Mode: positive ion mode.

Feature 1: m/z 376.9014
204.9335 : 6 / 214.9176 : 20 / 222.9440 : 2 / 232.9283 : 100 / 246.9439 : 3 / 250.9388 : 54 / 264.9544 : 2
Likely inorganic or metal-containing ion. Retention time: 1.7 min.

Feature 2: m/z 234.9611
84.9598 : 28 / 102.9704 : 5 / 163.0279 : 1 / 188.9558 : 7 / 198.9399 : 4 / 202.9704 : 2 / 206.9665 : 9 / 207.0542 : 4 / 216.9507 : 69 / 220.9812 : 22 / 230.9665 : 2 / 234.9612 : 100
Likely inorganic or metal-containing ion. Retention time: 1.7 min.

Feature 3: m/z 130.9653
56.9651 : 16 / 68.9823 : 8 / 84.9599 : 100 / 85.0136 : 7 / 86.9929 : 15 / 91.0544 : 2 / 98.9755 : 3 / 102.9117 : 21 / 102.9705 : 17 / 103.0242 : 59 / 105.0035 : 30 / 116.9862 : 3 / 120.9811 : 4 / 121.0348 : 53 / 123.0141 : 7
Probably not a sample metabolite as such: magnesium adduct ion, MgC2H3O3S+. Retention time: 1.7 min.

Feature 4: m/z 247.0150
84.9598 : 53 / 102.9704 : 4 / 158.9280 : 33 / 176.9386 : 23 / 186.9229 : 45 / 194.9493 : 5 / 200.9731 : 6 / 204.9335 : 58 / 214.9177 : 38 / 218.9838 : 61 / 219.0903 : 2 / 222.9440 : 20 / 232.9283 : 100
Likely inorganic or metal-containing ion. Retention time: 1.7 min.

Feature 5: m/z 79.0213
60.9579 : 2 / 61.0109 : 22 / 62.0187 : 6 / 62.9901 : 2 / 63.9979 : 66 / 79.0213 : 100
Dimethyl sulfoxide, C[S+](C)[O-]; C2H6OS, [M+H]+. No standard was run. Retention time: 1.7 min.
Structure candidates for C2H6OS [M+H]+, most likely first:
- Dimethyl sulfoxide, C[S+](C)[O-] 90%
- none of these 10%
Annotated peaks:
- m/z 61.0109 C2H5S+ (loss of H2O)
- m/z 79.0213 precursor

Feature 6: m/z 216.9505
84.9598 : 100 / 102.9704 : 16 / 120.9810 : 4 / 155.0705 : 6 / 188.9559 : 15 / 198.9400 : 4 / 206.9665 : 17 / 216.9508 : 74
Likely inorganic or metal-containing ion. Retention time: 1.7 min.

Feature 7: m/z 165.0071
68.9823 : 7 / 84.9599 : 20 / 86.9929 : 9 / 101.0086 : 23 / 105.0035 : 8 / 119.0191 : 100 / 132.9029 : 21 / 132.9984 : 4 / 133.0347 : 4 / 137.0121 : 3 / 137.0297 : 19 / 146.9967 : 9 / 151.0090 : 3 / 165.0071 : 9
Probably not a sample metabolite as such: magnesium adduct ion, MgC3H9O4S+. Retention time: 1.7 min.

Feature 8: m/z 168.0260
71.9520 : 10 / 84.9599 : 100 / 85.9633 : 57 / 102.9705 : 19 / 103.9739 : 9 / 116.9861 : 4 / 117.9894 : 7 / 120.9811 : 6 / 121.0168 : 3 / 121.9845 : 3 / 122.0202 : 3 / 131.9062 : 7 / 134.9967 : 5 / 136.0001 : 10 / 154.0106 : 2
Likely inorganic or metal-containing ion. Retention time: 1.7 min.

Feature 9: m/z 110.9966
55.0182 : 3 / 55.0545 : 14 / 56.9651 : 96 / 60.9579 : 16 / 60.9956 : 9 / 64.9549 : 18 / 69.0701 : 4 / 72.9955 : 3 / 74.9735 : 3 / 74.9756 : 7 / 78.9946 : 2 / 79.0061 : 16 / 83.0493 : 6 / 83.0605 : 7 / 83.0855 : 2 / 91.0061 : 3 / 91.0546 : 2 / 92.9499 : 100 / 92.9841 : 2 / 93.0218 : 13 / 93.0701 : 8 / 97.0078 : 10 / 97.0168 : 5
Probably not a sample metabolite as such: calcium adduct ion, CaCH6NONa+. Retention time: 1.7 min.

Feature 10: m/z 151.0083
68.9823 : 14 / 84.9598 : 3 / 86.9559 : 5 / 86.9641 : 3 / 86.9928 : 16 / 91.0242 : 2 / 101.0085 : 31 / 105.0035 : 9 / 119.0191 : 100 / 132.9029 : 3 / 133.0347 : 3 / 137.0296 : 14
Probably not a sample metabolite as such: magnesium adduct ion, MgC2H7O6+. Retention time: 1.7 min.

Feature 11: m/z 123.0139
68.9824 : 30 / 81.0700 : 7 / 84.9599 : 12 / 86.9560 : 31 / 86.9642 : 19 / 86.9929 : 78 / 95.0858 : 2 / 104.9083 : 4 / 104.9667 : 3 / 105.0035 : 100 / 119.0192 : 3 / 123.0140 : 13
Probably not a sample metabolite as such: magnesium adduct ion, MgCH7O5+. Retention time: 1.7 min.

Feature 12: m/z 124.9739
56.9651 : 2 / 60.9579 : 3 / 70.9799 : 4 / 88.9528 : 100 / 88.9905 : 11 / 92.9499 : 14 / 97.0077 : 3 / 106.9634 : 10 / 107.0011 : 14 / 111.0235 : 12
Likely inorganic or metal-containing ion. Retention time: 1.7 min.

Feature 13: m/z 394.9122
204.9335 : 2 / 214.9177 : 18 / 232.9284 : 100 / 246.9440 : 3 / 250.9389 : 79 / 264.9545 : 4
Likely inorganic or metal-containing ion. Retention time: 1.7 min.

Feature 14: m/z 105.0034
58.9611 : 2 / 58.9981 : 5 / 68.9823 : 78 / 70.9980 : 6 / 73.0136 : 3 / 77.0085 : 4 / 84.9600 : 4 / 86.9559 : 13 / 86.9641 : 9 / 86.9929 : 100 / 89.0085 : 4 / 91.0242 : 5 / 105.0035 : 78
Probably not a sample metabolite as such: magnesium adduct ion, MgCH5O4+. Retention time: 1.8 min.

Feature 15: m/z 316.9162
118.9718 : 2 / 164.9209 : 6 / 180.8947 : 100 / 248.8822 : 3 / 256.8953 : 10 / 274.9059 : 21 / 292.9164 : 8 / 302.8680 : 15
Likely inorganic or metal-containing ion. Retention time: 1.8 min.

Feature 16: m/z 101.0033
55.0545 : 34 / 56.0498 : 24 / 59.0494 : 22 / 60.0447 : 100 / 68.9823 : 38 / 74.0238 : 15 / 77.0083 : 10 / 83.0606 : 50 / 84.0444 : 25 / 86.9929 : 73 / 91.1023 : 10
Composition C2H6NaOS+; not identified further. Another ion of the same compound would help confirm this. Retention time: 1.8 min.

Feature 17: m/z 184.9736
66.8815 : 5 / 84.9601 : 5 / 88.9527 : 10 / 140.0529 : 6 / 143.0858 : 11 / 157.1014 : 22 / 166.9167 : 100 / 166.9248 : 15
Likely inorganic or metal-containing ion. Retention time: 1.8 min.

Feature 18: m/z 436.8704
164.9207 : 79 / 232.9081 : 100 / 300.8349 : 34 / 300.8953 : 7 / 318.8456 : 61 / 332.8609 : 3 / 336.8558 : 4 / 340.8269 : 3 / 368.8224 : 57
Likely inorganic or metal-containing ion. Retention time: 1.8 min.

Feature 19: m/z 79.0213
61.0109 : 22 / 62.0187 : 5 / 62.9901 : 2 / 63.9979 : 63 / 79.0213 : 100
Dimethyl sulfoxide, C[S+](C)[O-]; C2H6OS, [M+H]+. No standard was run. Retention time: 1.9 min.
Structure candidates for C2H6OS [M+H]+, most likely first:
- Dimethyl sulfoxide, C[S+](C)[O-] 90%
- none of these 10%
Annotated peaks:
- m/z 61.0109 C2H5S+ (loss of H2O)
- m/z 79.0213 precursor

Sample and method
Mass spectrometer: Q Exactive HF
This injection: method: LC-HRMS Q Exactive HF, positive mode; extract: solid-phase extraction (HLB disk), acetonitrile/water 10:90; material: river surface water; setting: river, Luxembourg monitoring
Study: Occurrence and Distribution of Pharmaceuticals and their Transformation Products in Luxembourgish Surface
